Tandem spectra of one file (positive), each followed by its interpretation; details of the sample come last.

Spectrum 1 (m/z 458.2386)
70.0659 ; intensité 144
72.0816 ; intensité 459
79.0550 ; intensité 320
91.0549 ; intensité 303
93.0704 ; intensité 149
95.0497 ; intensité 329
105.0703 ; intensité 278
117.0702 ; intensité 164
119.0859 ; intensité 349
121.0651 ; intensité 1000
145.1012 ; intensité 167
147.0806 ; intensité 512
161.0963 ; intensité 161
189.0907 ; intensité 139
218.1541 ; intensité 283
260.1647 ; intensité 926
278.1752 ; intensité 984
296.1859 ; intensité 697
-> Best ion formula, uncertain: C22H36NO9+. Energy setting: 27.5.
Fragment ions: 296.1859 C16H26NO4+ | 278.1752 C16H24NO3+ | 260.1647 C16H22NO2+ | 218.1541 C14H20NO+ | 189.0907 C12H13O2+ | 161.0963 C11H13O+ | 147.0806 C10H11O+ | 145.1012 C11H13+ | 121.0651 C8H9O+ | 119.0859 C9H11+ | 117.0702 C9H9+ | 105.0703 C8H9+ | 95.0497 C6H7O+ | 93.0704 C7H9+ | 91.0549 C7H7+ | 79.0550 C6H7+ | 72.0816 C4H10N+ | 70.0659 C4H8N+

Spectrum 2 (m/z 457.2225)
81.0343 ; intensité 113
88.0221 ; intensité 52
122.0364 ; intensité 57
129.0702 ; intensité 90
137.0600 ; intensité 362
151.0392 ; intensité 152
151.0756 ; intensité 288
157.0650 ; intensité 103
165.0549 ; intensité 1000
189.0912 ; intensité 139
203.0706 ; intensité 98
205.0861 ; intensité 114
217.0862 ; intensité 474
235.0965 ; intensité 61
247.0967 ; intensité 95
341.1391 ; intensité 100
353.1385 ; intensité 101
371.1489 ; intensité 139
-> Ion C26H33O7+, likely [M+H]+ of C26H32O7; structure open. Class: Furanoid lignans. Energy setting: 27.5.
Fragment ions: 371.1489 C21H23O6+ | 353.1385 C21H21O5+ | 341.1391 C20H21O5+ | 247.0967 C14H15O4+ | 235.0965 C13H15O4+ | 217.0862 C13H13O3+ | 205.0861 C12H13O3+ | 203.0706 C12H11O3+ | 189.0912 C12H13O2+ | 165.0549 C9H9O3+ | 157.0650 C11H9O+ | 151.0756 C9H11O2+ | 151.0392 C8H7O3+ | 137.0600 C8H9O2+ | 129.0702 C10H9+ | 81.0343 C5H5O+

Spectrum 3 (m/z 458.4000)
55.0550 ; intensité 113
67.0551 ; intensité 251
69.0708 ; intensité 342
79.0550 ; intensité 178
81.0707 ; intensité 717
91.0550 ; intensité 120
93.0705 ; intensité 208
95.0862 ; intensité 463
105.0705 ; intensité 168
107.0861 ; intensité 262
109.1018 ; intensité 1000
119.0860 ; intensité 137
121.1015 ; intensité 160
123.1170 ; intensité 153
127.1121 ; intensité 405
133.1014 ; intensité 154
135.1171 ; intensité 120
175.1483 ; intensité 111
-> Ion C30H52NO2+, likely [M+NH4]+ of C30H48O2; structure open. Energy setting: 27.5.
Fragment ions: 175.1483 C13H19+ | 135.1171 C10H15+ | 133.1014 C10H13+ | 127.1121 C8H15O+ | 123.1170 C9H15+ | 121.1015 C9H13+ | 119.0860 C9H11+ | 109.1018 C8H13+ | 107.0861 C8H11+ | 105.0705 C8H9+ | 95.0862 C7H11+ | 93.0705 C7H9+ | 91.0550 C7H7+ | 81.0707 C6H9+ | 79.0550 C6H7+ | 69.0708 C5H9+ | 67.0551 C5H7+ | 55.0550 C4H7+

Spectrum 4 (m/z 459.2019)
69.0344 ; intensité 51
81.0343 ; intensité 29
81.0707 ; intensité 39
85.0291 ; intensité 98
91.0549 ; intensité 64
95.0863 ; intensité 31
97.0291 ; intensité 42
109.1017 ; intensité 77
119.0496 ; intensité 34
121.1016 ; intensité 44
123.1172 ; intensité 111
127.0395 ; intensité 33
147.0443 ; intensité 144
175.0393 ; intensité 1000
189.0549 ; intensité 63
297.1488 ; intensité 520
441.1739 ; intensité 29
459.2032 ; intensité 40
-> Best ion formula, uncertain: C25H31O8+. Energy setting: 27.5.
Fragment ions: 459.2032 C25H31O8+ precursor | 297.1488 C19H21O3+ | 189.0549 C11H9O3+ | 175.0393 C10H7O3+ | 147.0443 C9H7O2+ | 123.1172 C9H15+ | 121.1016 C9H13+ | 109.1017 C8H13+ | 97.0291 C5H5O2+ | 91.0549 C7H7+ | 85.0291 C4H5O2+ | 69.0344 C4H5O+

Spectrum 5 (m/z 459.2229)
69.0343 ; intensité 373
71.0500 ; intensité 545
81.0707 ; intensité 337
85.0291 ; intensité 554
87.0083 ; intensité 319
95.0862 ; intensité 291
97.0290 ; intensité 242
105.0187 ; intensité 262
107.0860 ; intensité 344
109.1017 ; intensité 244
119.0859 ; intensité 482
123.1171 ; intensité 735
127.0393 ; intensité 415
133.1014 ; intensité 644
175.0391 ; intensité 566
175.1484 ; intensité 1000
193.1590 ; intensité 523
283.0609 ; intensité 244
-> Ion C22H35O10+, likely [M+H]+ of C22H34O10; structure open. Energy setting: 27.5.
Fragment ions: 193.1590 C13H21O+ | 175.1484 C13H19+ | 175.0391 C10H7O3+ | 133.1014 C10H13+ | 127.0393 C6H7O3+ | 123.1171 C9H15+ | 119.0859 C9H11+ | 109.1017 C8H13+ | 107.0860 C8H11+ | 105.0187 C3H5O4+ | 97.0290 C5H5O2+ | 95.0862 C7H11+ | 87.0083 C3H3O3+ | 85.0291 C4H5O2+ | 81.0707 C6H9+ | 71.0500 C4H7O+ | 69.0343 C4H5O+

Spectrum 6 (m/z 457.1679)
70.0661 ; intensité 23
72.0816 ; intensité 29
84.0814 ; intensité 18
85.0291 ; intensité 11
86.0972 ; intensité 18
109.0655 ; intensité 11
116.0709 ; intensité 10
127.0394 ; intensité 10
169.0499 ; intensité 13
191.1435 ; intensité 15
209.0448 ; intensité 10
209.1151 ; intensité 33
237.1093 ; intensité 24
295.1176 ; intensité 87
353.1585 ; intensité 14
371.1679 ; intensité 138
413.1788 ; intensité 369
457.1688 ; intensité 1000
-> Ion C19H30NaO11+, likely [M+Na]+ of C19H30O11; structure open. Energy setting: 27.5.
Fragment ions: 457.1688 C19H30NaO11+ precursor | 413.1788 C18H30NaO9+ | 371.1679 C16H28NaO8+ | 295.1176 C15H19O6+ | 209.1151 C10H18NaO3+ | 191.1435 C13H19O+

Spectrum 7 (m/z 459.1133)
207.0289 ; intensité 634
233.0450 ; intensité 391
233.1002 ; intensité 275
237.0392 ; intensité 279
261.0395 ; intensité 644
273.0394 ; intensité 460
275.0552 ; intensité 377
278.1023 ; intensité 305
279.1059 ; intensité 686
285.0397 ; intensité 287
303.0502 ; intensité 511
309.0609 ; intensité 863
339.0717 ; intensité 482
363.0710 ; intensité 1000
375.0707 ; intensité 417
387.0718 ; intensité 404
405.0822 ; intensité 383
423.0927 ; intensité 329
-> Best ion formula, uncertain: C19H23O13+. Energy setting: 27.5.
Fragment ions: 423.0927 C19H19O11+ | 405.0822 C19H17O10+ | 387.0718 C19H15O9+ | 375.0707 C18H15O9+ | 363.0710 C17H15O9+ | 339.0717 C15H15O9+ | 309.0609 C14H13O8+ | 275.0552 C14H11O6+ | 261.0395 C13H9O6+ | 237.0392 C11H9O6+ | 233.0450 C12H9O5+ | 207.0289 C10H7O5+

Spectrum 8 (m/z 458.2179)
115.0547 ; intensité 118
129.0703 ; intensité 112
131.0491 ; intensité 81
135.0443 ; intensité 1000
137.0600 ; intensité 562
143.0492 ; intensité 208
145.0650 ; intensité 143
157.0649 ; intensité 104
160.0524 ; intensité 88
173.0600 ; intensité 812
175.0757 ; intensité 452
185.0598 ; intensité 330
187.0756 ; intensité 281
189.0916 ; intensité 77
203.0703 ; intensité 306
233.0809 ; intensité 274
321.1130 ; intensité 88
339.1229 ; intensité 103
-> Ion C25H32NO7+, likely [M+NH4]+ of C25H28O7; structure open. Energy setting: 27.5.
Fragment ions: 339.1229 C20H19O5+ | 233.0809 C13H13O4+ | 203.0703 C12H11O3+ | 189.0916 C12H13O2+ | 187.0756 C12H11O2+ | 185.0598 C12H9O2+ | 175.0757 C11H11O2+ | 173.0600 C11H9O2+ | 157.0649 C11H9O+ | 145.0650 C10H9O+ | 143.0492 C10H7O+ | 137.0600 C8H9O2+ | 135.0443 C8H7O2+ | 131.0491 C9H7O+ | 129.0703 C10H9+ | 115.0547 C9H7+

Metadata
Study organism: Zanthoxylum armatum
Mass spectrometer: Q Exactive
Project: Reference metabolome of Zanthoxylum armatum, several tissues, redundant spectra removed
